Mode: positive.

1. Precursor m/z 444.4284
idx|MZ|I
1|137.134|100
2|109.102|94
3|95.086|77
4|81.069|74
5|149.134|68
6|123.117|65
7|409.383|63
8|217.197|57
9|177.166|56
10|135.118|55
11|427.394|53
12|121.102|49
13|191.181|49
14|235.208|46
Small ions: 137.134 C10H17+, 135.118 C10H15+, 123.117 C9H15+, 121.102 C9H13+, 109.102 C8H13+. RT 15.8 min.

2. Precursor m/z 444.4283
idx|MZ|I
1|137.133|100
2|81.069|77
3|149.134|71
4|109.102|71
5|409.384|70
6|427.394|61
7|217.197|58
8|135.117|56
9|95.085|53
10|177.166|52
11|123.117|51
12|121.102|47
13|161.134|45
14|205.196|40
Small ions: 149.134 C11H17+, 137.133 C10H17+, 123.117 C9H15+, 121.102 C9H13+, 109.102 C8H13+. RT 15.8 min.

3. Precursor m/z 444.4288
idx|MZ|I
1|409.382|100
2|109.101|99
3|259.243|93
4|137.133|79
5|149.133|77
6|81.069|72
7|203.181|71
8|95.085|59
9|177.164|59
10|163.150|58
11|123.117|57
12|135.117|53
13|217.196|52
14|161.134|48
Small ions: 163.150 C12H19+, 137.133 C10H17+, 135.117 C10H15+, 123.117 C9H15+. RT 15.6 min.

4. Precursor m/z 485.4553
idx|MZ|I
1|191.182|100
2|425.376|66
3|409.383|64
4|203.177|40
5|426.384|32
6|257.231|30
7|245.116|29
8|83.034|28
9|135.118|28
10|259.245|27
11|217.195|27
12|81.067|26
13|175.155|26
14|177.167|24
Neutral losses: C3H9N to 426.384. Small ions: 135.118 C10H15+. RT 15.6 min.

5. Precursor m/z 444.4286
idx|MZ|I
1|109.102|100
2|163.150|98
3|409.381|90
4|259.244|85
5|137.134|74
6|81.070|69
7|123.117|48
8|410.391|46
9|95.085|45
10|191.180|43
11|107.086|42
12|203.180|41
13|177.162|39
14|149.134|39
Small ions: 149.134 C11H17+, 137.134 C10H17+, 123.117 C9H15+, 109.102 C8H13+, 107.086 C8H11+. RT 15.5 min.

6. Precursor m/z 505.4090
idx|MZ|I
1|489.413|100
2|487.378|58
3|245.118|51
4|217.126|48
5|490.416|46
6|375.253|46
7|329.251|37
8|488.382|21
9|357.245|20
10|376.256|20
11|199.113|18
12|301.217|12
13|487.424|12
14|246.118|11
Ranked ion formulas (unconfirmed): C29H53N4O3+ 0.47. RT 15.6 min.

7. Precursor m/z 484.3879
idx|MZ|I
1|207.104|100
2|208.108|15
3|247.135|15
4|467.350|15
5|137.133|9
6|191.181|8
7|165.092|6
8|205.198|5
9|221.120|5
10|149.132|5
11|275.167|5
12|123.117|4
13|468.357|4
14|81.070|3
Best ion formula, uncertain: C29H55ClNO2+. This scan alone may not settle the call. RT 15.7 min.

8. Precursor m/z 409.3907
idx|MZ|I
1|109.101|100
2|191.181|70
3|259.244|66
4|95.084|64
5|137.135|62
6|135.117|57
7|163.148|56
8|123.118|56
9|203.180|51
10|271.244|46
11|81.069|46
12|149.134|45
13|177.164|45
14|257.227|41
Small ions: 163.148 C12H19+, 123.118 C9H15+. RT 15.6 min.

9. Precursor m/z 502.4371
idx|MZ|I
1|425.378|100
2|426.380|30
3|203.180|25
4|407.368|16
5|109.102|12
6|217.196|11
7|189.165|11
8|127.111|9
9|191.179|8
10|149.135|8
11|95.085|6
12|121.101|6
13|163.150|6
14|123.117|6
Small ions: 109.102 C8H13+. Ranked ion formulas (unconfirmed): C31H56N3O2+ 0.26. RT 15.6 min.

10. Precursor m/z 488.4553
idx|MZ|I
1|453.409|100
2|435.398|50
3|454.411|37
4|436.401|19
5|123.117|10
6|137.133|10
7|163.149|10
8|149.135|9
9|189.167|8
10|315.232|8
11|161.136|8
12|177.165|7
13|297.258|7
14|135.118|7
Small ions: 163.149 C12H19+, 137.133 C10H17+, 135.118 C10H15+. RT 15.3 min.

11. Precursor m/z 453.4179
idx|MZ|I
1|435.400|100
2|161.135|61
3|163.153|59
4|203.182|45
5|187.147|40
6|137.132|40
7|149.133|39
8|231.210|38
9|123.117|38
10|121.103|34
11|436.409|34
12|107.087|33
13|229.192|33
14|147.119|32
Small ions: 149.133 C11H17+, 121.103 C9H13+, 107.087 C8H11+. RT 15.3 min.

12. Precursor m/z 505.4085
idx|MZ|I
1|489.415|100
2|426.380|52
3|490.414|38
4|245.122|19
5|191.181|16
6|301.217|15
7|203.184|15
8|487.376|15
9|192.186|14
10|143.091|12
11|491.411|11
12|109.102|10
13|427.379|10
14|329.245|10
Small ions: 109.102 C8H13+. RT 15.7 min.

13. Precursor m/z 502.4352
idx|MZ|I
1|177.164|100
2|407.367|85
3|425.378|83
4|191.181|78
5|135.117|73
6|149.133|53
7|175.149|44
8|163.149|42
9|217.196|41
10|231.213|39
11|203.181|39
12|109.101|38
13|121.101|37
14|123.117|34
Small ions: 163.149 C12H19+, 149.133 C11H17+, 135.117 C10H15+. Ranked ion formulas (unconfirmed): C31H56N3O2+ 0.25. RT 15.2 min.

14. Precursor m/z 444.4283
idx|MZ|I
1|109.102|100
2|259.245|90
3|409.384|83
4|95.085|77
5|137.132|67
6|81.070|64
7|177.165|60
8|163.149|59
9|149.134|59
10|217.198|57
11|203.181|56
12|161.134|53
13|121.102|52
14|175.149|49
Small ions: 163.149 C12H19+, 149.134 C11H17+, 121.102 C9H13+, 109.102 C8H13+. RT 15.6 min.

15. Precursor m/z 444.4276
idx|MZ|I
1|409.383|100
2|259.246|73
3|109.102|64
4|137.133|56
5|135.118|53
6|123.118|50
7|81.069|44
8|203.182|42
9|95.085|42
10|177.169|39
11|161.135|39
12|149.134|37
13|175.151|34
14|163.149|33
Small ions: 163.149 C12H19+, 149.134 C11H17+, 137.133 C10H17+, 123.118 C9H15+, 109.102 C8H13+. RT 15.6 min.

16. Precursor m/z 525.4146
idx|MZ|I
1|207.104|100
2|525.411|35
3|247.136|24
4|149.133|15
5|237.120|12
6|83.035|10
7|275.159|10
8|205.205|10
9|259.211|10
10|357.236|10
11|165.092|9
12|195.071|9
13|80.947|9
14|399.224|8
Small ions: 149.133 C11H17+. RT 15.8 min.

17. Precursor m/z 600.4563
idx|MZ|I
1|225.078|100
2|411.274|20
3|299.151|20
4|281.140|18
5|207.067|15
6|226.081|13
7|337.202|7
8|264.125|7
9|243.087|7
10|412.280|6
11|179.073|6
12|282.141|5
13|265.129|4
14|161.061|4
Ranked ion formulas (unconfirmed): C37H62NO5+ 0.08. RT 15.0 min.

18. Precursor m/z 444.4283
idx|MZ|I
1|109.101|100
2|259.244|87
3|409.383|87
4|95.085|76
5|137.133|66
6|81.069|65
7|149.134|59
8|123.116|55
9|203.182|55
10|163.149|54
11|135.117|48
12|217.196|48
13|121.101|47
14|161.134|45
Small ions: 163.149 C12H19+, 149.134 C11H17+, 137.133 C10H17+, 135.117 C10H15+, 121.101 C9H13+. RT 15.5 min.

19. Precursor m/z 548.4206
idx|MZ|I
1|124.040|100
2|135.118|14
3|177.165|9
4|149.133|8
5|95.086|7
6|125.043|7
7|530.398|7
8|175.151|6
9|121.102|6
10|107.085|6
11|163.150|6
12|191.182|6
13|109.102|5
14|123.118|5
Small ions: 163.150 C12H19+, 149.133 C11H17+, 135.118 C10H15+, 121.102 C9H13+, 109.102 C8H13+. RT 15.3 min.

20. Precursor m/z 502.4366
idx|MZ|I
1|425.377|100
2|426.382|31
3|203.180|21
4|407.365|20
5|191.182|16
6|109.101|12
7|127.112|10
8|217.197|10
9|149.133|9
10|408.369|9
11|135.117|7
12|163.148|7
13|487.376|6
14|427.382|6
Small ions: 149.133 C11H17+, 135.117 C10H15+. Ranked ion formulas (unconfirmed): C31H56N3O2+ 0.23. RT 15.5 min.

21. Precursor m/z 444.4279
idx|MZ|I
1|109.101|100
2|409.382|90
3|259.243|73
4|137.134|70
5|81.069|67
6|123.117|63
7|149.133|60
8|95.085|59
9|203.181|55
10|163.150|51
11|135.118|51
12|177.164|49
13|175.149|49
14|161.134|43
Small ions: 149.133 C11H17+, 137.134 C10H17+, 135.118 C10H15+, 123.117 C9H15+. RT 15.5 min.

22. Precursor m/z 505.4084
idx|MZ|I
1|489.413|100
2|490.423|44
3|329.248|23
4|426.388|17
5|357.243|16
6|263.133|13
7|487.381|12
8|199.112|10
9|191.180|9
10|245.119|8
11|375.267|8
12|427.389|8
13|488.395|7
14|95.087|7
Small ions: 95.087 C7H11+. RT 15.7 min.

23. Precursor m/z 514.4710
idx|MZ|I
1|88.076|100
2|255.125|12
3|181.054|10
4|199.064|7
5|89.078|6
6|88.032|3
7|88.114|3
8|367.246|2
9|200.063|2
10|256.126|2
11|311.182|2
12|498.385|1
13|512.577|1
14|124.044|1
Small ions: 88.076 C4H10NO+. Ranked ion formulas (unconfirmed): C33H60N3O+ 0.19. RT 15.6 min.

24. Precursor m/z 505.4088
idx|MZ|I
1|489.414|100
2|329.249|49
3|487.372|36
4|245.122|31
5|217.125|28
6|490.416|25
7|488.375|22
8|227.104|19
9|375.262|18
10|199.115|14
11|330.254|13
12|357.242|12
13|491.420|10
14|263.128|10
No confident match or formula. RT 15.7 min.

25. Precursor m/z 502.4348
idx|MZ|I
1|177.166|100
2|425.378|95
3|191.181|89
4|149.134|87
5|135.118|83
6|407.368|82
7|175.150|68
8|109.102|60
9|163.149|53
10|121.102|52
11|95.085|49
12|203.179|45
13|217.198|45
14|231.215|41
Small ions: 163.149 C12H19+, 149.134 C11H17+, 135.118 C10H15+, 121.102 C9H13+, 109.102 C8H13+. RT 15.2 min.

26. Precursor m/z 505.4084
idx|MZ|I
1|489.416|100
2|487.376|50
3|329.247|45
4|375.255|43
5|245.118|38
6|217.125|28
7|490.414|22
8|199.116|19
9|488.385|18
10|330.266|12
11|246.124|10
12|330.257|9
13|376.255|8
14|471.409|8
Neutral losses: NH3 to 488.385. Ranked ion formulas (unconfirmed): C29H53N4O3+ 0.46. RT 15.6 min.

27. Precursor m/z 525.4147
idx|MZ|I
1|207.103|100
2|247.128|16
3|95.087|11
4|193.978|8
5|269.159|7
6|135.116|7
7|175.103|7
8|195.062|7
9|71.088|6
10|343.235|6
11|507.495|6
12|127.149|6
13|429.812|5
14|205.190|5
Small ions: 127.149 C9H19+, 95.087 C7H11+. RT 15.8 min.

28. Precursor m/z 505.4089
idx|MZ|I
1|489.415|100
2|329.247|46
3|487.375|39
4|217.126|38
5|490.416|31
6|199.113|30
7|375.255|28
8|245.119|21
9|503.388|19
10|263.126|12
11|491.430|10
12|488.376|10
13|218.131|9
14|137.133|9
Small ions: 137.133 C10H17+. RT 15.7 min.

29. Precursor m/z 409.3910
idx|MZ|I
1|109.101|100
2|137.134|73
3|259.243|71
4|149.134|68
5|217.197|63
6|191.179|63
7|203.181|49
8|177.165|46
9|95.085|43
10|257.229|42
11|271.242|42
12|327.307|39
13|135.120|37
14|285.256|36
Small ions: 149.134 C11H17+, 137.134 C10H17+. RT 15.6 min.

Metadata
Species: Euphorbia amygdaloides
MS platform: Maxis II q-TOF
Preparation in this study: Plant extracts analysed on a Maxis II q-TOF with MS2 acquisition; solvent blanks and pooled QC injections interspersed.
Sample: material: stem
Data set: Various plant parts
Tags: Euphorbia, LC-MS
Accession: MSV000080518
